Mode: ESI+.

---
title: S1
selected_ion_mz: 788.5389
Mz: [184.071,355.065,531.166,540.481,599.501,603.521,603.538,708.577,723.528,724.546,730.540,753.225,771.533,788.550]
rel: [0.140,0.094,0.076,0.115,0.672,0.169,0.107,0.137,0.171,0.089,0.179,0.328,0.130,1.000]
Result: Best ion formula, uncertain: C42H79NO10P+. (p = 0.76). Retention time: 5.3 min.
Peak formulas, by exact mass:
- 540.481: C36H62NO2+
- 599.501: C39H67O4+
- 603.521: C35H71O7+
- 603.538: C39H71O4+
- 708.577: C42H78NO7+ (loss of HPO3)
- 730.540: C40H77NO8P+ (loss of C2H2O2)
- 788.550: precursor

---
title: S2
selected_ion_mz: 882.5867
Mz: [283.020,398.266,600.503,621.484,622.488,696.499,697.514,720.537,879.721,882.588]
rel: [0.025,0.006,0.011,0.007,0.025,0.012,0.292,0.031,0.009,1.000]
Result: A weak lead: Hex2Cer 34:2;O2, C46H85NO13, [M+Na]+. Another ion of the same compound would help confirm this. (p = 0.75). Retention time: 5.3 min.
Peak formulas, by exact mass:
- 622.488: C33H68NO9+
- 696.499: C37H71NNaO9+
- 720.537: C40H75NNaO8+
- 882.588: precursor

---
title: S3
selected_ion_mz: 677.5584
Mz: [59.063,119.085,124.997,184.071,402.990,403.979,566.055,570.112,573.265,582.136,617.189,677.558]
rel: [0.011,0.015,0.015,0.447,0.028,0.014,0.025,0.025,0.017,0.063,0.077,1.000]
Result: Best ion formula, uncertain: C37H78N2O6P+. This scan alone may not settle the call. Retention time: 5.4 min.

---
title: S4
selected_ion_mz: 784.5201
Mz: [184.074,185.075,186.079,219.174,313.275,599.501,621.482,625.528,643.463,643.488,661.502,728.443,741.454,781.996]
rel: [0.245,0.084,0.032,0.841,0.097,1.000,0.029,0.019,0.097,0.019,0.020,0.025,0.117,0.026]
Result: Best ion formula, uncertain: C48H70N3O6+. This scan alone may not settle the call. Retention time: 5.8 min.

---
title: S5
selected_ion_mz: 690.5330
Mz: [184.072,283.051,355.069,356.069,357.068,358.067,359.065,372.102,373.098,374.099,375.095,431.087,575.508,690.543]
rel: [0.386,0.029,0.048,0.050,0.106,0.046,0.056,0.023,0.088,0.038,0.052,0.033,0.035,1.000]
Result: Formula candidates: C38H78NO5P2+ (score 0.15, explains 86%). Retention time: 5.8 min.

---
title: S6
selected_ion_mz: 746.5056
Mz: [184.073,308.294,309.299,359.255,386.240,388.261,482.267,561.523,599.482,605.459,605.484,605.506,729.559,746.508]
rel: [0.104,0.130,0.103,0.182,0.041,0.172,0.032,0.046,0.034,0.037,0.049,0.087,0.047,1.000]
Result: Best ion formula, uncertain: C43H73NO7P+. This scan alone may not settle the call. (p = 0.80). Retention time: 6.0 min.
Peak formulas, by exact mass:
- 184.073: C5H15NO4P+
- 308.294: C20H38NO+
- 388.261: C20H39NO4P+
- 482.267: C25H41NO6P+
- 561.523: C37H69O3+
- 605.459: C40H61O4+
- 605.506: C38H70O3P+
- 746.508: precursor

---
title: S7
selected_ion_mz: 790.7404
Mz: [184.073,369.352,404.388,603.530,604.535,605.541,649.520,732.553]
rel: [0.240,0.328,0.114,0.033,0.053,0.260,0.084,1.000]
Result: Best ion formula, uncertain: C54H96NO2+. Some main peaks are unassigned, so the spectrum may be mixed. Retention time: 6.1 min.

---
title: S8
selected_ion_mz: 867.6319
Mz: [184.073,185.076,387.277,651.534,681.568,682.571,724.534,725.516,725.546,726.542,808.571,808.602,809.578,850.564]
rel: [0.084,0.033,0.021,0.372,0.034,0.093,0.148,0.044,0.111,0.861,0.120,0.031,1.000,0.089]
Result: A weak lead: SM 45:7;O2, C50H89N2O6P, [M+Na]+. (p = 0.51). Retention time: 6.2 min.
Peak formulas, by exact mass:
- 808.571: C48H82NaO6P+•
- 809.578: C48H83NaO6P+ (loss of C2H6N2)

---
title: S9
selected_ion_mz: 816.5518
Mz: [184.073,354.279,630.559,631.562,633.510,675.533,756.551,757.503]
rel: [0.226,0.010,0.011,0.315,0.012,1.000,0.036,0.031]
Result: Best ion formula, uncertain: C47H79NO8P+. This scan alone may not settle the call. Retention time: 6.5 min.

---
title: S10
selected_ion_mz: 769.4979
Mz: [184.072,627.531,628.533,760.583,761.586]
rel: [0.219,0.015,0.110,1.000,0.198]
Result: Best ion formula, uncertain: C40H75NaO10P+. The call may need more than this one scan. Some main peaks are unassigned, so the spectrum may be mixed. Retention time: 6.7 min.

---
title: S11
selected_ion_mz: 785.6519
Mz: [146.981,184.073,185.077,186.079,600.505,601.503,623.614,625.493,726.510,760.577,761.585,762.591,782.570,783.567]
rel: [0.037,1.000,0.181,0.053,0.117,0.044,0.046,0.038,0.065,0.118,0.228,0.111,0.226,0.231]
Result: Likely the lipid SM 40:2;O2 (C45H89N2O6P, [M+H]+). Retention time: 6.8 min.

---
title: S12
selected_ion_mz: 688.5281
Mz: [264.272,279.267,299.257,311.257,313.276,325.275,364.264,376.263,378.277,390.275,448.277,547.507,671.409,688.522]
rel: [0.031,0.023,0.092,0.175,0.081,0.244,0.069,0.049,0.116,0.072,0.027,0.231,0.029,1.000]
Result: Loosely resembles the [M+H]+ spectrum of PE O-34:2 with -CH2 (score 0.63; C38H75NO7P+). Formula candidates: C38H75NO7P+ (score 0.52, explains 80%); C45H70NO4+ (score 0.14, explains 78%). If right, neutral C38H74NO7P, [M+H]+. Assuming C38H75NO7P+: main product ions: 547.507 C36H67O3+, 325.275 C20H37O3+, 313.276 C19H37O3+, 311.257 C19H35O3+, 299.257 C18H35O3+, 279.267 C19H35O+. Retention time: 6.9 min.

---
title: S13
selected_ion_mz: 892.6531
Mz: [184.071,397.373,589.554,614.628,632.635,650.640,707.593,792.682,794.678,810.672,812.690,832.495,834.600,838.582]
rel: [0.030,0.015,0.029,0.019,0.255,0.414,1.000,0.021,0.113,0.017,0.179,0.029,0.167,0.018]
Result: Neutral losses: HPO3 to 812.690, H3PO4 to 794.678. Retention time: 7.1 min.

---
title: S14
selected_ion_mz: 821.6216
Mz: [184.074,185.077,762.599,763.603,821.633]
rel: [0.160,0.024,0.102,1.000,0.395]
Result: Likely the lipid PC O-40:6 (C48H86NO7P, [M+H]+). The selected precursor is its M+1 isotope peak. (p = 0.72). Retention time: 7.1 min.

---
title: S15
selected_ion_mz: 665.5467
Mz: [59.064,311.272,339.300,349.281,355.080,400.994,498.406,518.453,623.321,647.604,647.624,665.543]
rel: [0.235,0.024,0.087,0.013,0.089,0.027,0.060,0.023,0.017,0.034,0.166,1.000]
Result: Likely inorganic or metal-containing ion. This scan alone may not settle the call. (p = 0.77). Retention time: 7.6 min.

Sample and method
Method: positive ion mode
Run type: pooled QC
Title: Metabolomics Workbench ST000667 - GNPS - Diabetic Microvascular Plasma/Tissue Comparison
